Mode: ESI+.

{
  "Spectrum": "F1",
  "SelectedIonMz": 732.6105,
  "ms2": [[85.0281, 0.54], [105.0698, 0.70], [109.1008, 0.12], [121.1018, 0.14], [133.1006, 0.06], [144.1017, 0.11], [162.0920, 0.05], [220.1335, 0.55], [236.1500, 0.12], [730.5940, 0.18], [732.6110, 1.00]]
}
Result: Small ions: 144.1017 C7H14NO2+, 133.1006 C10H13+, 121.1018 C9H13+, 109.1008 C8H13+, 105.0698 C8H9+, 85.0281 C4H5O2+. Formula candidates: C45H82NO6+ (95% of fragment height). Elutes at 23.2 min.

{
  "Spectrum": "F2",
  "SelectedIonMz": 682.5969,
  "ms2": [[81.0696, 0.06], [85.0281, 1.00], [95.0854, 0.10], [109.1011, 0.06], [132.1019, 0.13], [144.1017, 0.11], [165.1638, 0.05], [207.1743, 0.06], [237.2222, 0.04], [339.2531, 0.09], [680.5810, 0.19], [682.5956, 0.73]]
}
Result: Formula candidates: C41H80NO6+ (96% of fragment height). If C41H80NO6+: fragments: 339.2531 C20H35O4+, 207.1743 C14H23O+, 165.1638 C12H21+, 109.1011 C8H13+, 95.0854 C7H11+, 85.0281 C4H5O2+, 81.0696 C6H9+. Elutes at 23.5 min.

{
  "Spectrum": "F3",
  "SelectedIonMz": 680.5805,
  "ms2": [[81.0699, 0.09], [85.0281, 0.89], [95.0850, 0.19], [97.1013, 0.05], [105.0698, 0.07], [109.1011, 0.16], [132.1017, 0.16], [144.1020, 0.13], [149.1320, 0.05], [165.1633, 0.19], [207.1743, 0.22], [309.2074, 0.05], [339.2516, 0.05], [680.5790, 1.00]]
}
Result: Formula candidates: C41H78NO6+ (100% of fragment height). If C41H78NO6+: peaks explained: 339.2516 C20H35O4+, 207.1743 C14H23O+, 165.1633 C12H21+, 149.1320 C11H17+, 109.1011 C8H13+, 105.0698 C8H9+, 97.1013 C7H13+, 95.0850 C7H11+, 85.0281 C4H5O2+, 81.0699 C6H9+. Elutes at 23.3 min.

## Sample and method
Organism: Orbicella faveolata
Instrument: impact II
Preparation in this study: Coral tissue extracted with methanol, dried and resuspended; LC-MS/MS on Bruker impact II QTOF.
Run details: treatment: amoxicillin; material: coral tissue extract; time: Fall; setting: Sand; health: SCTLD present
Data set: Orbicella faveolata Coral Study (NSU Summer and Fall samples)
